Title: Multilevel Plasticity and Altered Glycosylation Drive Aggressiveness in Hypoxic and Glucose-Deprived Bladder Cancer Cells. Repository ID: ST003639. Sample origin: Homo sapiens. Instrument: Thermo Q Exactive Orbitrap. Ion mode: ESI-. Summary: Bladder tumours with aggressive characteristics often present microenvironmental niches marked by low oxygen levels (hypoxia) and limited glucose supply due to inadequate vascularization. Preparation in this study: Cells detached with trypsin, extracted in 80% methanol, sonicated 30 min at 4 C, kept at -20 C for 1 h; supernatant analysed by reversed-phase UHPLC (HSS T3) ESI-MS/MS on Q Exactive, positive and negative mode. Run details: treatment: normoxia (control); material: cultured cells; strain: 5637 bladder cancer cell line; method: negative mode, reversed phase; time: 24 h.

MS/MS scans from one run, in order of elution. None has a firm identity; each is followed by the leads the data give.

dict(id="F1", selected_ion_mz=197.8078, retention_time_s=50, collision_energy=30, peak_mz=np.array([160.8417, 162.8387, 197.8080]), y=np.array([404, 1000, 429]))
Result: Reads as inorganic or metal-containing ion.

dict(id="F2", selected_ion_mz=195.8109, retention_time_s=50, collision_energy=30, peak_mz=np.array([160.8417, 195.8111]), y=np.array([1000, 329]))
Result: Reads as inorganic or metal-containing ion. A better scan would help confirm this.

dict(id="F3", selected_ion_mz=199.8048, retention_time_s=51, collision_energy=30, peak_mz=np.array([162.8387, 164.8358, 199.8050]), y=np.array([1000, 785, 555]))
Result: Reads as inorganic or metal-containing ion. A better scan would help confirm this.

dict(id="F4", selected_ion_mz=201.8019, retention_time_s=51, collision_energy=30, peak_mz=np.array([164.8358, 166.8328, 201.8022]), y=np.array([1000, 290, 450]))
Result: Reads as inorganic or metal-containing ion.

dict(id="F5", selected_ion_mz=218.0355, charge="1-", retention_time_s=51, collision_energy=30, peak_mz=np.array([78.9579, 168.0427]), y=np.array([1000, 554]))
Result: Best ion formula, uncertain: C5H14ClNO4P-. A better scan would help confirm this.

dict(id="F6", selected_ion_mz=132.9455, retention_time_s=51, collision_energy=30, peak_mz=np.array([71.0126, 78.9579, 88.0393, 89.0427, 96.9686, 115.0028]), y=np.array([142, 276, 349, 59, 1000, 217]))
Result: Reads as inorganic or metal-containing ion.

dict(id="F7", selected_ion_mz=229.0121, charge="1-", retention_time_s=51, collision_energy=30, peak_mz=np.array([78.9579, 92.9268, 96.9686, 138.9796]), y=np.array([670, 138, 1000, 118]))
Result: Best ion formula, uncertain: C5H10O8P-. Another ion of the same compound would help confirm this.

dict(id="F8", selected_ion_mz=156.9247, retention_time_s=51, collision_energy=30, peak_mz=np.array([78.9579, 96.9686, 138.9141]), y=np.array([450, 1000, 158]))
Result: Reads as inorganic or metal-containing ion.

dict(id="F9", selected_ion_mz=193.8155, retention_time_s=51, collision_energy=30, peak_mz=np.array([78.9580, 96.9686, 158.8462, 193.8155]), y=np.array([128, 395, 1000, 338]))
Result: Reads as inorganic or metal-containing ion.

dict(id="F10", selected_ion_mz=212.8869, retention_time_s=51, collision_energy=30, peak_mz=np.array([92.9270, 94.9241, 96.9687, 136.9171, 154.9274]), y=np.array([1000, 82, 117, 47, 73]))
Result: Reads as inorganic or metal-containing ion.

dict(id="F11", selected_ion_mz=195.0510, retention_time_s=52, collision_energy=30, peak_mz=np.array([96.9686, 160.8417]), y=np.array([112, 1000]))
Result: Best ion formula, uncertain: C6H11O7-. Much of the strong signal is not assigned to this ion. The spectrum may be mixed.

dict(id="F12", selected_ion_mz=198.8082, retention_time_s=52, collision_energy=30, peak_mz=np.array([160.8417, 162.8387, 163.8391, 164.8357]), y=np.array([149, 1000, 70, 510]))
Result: Reads as inorganic or metal-containing ion.

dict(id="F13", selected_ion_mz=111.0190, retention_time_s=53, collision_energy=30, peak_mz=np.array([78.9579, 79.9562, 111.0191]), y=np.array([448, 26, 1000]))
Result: Reads as inorganic or metal-containing ion.

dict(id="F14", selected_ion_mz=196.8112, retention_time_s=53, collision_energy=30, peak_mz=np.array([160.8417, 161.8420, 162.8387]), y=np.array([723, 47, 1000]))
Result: Reads as inorganic or metal-containing ion.

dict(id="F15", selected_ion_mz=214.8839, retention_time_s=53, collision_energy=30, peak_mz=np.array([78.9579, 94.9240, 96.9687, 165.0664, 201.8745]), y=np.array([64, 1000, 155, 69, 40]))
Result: Reads as inorganic or metal-containing ion. The spectrum may be mixed.

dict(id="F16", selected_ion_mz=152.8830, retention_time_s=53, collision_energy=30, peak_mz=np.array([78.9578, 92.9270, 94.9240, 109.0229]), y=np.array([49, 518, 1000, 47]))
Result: Reads as inorganic or metal-containing ion. A better scan would help confirm this.
